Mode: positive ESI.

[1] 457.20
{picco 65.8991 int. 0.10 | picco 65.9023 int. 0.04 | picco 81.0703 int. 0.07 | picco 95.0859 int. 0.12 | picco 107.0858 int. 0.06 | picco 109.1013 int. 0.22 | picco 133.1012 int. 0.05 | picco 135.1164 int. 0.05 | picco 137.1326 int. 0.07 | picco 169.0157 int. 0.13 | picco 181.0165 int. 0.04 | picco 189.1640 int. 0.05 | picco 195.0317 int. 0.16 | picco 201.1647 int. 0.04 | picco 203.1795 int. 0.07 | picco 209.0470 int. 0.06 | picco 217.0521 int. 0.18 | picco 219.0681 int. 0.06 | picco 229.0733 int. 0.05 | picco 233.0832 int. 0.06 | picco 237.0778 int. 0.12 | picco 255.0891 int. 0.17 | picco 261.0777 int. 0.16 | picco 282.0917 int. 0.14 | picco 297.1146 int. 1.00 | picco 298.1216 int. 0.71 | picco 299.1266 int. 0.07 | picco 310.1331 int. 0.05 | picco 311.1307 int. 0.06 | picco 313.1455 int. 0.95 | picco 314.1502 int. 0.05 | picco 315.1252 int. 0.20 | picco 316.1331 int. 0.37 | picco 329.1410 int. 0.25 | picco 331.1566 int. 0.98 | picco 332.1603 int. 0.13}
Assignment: By mass alone: 137.1326 C10H17+, 109.1013 C8H13+, 107.0858 C8H11+, 95.0859 C7H11+, 81.0703 C6H9+. No confident formula. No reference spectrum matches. Elutes at 5.0 min.

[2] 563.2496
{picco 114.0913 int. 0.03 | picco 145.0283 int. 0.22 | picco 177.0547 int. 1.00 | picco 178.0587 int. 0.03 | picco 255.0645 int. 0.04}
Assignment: No confident formula. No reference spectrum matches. Elutes at 2.7 min.

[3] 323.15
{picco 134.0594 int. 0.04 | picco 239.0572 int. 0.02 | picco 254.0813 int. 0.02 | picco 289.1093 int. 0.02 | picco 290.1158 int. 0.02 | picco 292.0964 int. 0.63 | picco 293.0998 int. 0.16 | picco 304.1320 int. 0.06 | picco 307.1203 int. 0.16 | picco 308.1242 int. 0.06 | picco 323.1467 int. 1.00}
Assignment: No confident formula. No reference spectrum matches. Elutes at 4.5 min.

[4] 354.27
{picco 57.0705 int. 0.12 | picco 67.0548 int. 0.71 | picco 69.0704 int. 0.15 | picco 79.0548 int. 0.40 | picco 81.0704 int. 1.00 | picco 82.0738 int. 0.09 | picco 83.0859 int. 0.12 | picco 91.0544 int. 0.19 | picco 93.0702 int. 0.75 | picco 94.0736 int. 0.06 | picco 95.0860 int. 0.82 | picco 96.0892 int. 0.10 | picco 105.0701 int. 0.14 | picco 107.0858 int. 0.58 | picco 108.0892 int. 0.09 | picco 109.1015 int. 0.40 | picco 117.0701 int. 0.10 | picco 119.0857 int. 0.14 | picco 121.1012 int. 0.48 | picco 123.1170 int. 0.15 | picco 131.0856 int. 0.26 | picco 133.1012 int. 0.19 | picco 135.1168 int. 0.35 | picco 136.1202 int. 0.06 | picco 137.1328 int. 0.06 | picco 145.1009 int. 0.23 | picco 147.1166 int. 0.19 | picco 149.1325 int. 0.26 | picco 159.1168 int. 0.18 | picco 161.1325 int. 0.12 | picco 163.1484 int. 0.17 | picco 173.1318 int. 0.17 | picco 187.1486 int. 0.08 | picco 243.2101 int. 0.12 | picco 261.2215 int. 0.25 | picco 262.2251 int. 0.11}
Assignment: By mass alone: 149.1325 C11H17+, 137.1328 C10H17+, 131.0856 C10H11+, 123.1170 C9H15+, 119.0857 C9H11+, 117.0701 C9H9+, 109.1015 C8H13+, 107.0858 C8H11+, 105.0701 C8H9+, 95.0860 C7H11+, 93.0702 C7H9+, 91.0544 C7H7+, 83.0859 C6H11+, 81.0704 C6H9+, 79.0548 C6H7+, 69.0704 C5H9+. Often a marker: 91.0544 (benzyl or tropylium); isomers are possible. No confident formula. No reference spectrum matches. Elutes at 4.3 min.

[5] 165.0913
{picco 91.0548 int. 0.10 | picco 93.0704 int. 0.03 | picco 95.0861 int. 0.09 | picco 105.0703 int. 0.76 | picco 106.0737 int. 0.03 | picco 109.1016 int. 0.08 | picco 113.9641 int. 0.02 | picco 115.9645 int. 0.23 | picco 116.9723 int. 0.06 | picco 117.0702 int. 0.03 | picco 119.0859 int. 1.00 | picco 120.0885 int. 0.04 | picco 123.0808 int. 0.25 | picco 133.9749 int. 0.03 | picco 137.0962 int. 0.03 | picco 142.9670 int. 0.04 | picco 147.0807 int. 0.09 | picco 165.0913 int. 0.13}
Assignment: By mass alone: 123.0808 C8H11O+, 119.0859 C9H11+, 109.1016 C8H13+, 105.0703 C8H9+, 95.0861 C7H11+, 91.0548 C7H7+. No confident formula. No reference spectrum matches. Elutes at 4.9 min.

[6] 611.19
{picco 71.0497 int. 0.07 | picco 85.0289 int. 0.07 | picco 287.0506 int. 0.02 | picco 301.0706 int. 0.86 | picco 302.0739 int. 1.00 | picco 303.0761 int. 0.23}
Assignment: By mass alone: 85.0289 C4H5O2+, 71.0497 C4H7O+. No confident formula. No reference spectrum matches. Elutes at 2.3 min.

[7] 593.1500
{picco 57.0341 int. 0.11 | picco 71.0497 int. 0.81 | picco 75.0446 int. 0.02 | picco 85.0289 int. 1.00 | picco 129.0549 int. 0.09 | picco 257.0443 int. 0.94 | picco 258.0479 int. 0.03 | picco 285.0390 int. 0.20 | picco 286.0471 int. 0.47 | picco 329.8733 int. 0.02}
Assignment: By mass alone: 129.0549 C6H9O3+, 85.0289 C4H5O2+. No confident formula. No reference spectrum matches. Elutes at 1.9 min.

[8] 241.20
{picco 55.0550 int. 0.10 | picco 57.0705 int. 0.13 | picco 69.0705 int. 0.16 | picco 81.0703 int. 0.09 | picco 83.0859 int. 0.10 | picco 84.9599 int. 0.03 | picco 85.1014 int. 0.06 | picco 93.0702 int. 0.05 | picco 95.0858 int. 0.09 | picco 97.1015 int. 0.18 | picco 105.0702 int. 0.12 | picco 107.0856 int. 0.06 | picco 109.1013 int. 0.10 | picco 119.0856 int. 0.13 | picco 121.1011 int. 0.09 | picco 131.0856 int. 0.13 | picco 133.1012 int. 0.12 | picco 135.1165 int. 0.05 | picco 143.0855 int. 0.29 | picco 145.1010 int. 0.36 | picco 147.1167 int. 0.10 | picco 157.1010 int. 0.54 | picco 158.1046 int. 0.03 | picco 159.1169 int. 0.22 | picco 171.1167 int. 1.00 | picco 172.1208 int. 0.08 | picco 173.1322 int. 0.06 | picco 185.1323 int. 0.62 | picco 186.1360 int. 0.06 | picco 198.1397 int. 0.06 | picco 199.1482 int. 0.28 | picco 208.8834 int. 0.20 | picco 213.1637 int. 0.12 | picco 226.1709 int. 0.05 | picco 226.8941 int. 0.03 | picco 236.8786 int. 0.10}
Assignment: By mass alone: 109.1013 C8H13+, 97.1015 C7H13+, 95.0858 C7H11+, 85.1014 C6H13+, 83.0859 C6H11+, 81.0703 C6H9+. No confident formula. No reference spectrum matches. Elutes at 4.4 min.

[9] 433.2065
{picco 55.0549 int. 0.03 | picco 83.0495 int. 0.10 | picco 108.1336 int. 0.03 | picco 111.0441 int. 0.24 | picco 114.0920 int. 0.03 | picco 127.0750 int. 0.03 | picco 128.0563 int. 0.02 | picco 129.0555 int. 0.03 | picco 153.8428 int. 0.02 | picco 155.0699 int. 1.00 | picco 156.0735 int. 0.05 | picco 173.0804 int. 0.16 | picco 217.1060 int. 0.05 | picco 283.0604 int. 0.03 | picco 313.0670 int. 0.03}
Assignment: By mass alone: 111.0441 C6H7O2+, 83.0495 C5H7O+. No confident formula. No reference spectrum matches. Elutes at 3.5 min.

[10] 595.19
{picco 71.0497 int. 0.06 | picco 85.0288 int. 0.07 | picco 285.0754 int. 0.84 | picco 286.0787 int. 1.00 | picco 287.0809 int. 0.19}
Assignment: By mass alone: 85.0288 C4H5O2+, 71.0497 C4H7O+. No confident formula. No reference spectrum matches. Elutes at 2.8 min.

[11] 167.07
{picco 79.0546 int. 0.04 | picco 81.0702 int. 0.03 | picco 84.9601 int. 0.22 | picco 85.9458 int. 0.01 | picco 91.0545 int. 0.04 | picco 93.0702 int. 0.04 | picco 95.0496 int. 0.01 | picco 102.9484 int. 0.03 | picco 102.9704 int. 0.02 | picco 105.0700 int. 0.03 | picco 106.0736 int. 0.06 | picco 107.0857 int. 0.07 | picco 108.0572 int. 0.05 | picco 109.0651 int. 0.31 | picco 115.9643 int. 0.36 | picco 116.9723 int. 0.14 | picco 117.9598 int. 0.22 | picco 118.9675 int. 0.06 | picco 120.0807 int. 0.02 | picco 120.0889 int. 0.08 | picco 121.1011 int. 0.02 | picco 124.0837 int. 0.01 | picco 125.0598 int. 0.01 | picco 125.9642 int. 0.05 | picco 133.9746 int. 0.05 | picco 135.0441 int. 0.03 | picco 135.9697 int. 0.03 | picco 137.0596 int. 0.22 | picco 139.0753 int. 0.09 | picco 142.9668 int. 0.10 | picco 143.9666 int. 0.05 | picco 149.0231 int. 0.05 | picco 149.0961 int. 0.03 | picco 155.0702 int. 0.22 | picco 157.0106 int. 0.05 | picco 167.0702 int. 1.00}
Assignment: By mass alone: 109.0651 C7H9O+, 107.0857 C8H11+, 105.0700 C8H9+, 93.0702 C7H9+, 91.0545 C7H7+, 81.0702 C6H9+, 79.0546 C6H7+. No confident formula. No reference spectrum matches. Elutes at 4.4 min.

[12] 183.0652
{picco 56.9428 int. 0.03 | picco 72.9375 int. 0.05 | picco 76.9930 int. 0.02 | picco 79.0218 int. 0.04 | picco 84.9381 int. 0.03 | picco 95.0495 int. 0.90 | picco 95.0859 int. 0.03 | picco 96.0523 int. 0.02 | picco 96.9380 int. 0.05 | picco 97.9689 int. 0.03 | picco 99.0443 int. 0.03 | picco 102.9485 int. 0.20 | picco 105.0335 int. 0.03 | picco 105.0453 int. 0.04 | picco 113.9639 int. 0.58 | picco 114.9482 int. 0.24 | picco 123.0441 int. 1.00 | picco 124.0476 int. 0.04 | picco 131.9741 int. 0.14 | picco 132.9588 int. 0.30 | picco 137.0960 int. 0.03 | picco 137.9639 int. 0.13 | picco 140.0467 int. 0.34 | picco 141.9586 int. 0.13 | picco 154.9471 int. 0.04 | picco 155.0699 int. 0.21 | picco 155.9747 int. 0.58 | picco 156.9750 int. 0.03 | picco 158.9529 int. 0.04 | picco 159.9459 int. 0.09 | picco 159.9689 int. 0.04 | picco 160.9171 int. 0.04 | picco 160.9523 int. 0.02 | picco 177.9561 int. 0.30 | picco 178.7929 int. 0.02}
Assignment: By mass alone: 123.0441 C7H7O2+, 95.0495 C6H7O+. No confident formula. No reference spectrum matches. Elutes at 2.0 min.

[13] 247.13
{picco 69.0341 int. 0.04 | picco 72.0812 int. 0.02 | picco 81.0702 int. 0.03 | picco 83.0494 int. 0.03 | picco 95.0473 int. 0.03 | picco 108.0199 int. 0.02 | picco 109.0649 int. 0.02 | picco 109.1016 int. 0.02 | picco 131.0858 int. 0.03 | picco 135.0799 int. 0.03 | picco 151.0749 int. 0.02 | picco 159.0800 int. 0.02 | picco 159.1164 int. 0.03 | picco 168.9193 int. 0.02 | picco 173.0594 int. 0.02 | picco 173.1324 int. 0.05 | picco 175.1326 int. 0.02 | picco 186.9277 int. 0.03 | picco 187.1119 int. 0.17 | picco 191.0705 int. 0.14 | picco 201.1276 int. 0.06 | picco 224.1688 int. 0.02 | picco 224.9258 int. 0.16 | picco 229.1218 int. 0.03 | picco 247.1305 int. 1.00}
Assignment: By mass alone: 109.1016 C8H13+, 109.0649 C7H9O+, 83.0494 C5H7O+, 81.0702 C6H9+, 72.0812 C4H10N+, 69.0341 C4H5O+. No confident formula. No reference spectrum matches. Elutes at 2.8 min.

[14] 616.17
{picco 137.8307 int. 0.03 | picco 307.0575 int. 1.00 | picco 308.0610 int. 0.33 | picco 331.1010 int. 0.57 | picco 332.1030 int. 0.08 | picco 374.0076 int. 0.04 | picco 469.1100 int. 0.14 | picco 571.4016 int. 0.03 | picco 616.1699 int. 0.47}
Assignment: Ion C28H32NaO14+, likely [M+Na]+ of C28H32O14; structure open. The selected precursor is its M+1 isotope peak. Estimated probability 0.86. Elutes at 2.8 min.

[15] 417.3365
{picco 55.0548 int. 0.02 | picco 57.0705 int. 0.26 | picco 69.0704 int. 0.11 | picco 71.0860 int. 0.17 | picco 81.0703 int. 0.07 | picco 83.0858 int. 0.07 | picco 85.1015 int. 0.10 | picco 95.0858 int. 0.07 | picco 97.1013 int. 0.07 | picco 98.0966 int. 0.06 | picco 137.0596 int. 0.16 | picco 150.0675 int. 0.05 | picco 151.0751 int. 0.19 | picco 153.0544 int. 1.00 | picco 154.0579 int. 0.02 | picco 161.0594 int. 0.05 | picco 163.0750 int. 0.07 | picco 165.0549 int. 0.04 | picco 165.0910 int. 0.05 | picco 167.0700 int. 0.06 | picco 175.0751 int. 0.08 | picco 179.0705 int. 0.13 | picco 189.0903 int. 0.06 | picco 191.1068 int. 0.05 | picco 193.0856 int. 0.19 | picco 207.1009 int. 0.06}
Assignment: By mass alone: 153.0544 C8H9O3+, 98.0966 C6H12N+, 97.1013 C7H13+, 95.0858 C7H11+, 85.1015 C6H13+, 83.0858 C6H11+, 81.0703 C6H9+, 71.0860 C5H11+, 69.0704 C5H9+. No confident formula. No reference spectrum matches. Elutes at 0.8 min.

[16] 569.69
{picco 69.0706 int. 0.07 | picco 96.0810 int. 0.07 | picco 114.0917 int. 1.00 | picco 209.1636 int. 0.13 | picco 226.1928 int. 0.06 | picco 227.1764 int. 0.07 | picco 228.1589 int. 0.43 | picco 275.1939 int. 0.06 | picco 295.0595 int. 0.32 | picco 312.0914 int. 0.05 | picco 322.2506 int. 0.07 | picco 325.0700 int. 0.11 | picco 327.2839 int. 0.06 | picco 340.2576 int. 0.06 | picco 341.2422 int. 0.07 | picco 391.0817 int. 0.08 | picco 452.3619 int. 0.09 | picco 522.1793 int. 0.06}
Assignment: By mass alone: 114.0917 C6H12NO+, 96.0810 C6H10N+. No confident formula. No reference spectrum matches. Elutes at 2.7 min.

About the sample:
Organism or sample type: Euphorbiaceae
Instrument: Q-Exactive Plus
Preparation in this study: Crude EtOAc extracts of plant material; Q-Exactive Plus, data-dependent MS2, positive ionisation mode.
Material: plant crude extract
Method: Q-Exactive Plus, ddMS2, positive mode
Setting: New Caledonia
Extract: ethyl acetate
Dataset: New Caledonian Euphorbiaceae part1
Repository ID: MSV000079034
